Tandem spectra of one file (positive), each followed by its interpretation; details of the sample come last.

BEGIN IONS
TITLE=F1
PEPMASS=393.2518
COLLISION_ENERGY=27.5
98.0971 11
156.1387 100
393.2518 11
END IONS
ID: Fragments with one fitting formula: 156.1387 C9H18NO+, 98.0971 C6H12N+. Candidate ion formulas, none certain: C18H38N2O5P+ 0.15. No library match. Elutes at 0.9 min.

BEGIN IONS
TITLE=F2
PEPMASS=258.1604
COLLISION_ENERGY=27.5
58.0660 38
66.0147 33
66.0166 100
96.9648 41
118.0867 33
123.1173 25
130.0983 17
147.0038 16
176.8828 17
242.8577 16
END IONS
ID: Fragments with one fitting formula: 130.0983 C5H12N3O+, 123.1173 C9H15+. Formula: undetermined. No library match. The spectrum may be mixed. Elutes at 0.8 min.

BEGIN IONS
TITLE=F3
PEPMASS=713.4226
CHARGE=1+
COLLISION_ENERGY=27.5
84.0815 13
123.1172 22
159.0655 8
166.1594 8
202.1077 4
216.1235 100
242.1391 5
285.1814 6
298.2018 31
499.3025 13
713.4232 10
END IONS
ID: Ion formula probably C36H61N2O12+. Elutes at 0.9 min.

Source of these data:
Source: Homo sapiens
Acquired on: Thermo Q Exactive Orbitrap
Study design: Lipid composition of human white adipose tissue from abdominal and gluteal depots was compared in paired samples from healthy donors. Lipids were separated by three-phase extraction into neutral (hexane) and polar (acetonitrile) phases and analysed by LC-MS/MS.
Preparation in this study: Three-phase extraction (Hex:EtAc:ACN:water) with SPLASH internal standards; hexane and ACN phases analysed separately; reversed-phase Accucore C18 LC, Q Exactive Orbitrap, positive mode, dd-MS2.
Clinical group: healthy
Material: adipose tissue
Extract: acetonitrile phase (polar lipids)
Run details: chromatography: Reversed phase; Thermo Accucore C18 (150 x 2.1mm,2.6um)
Project: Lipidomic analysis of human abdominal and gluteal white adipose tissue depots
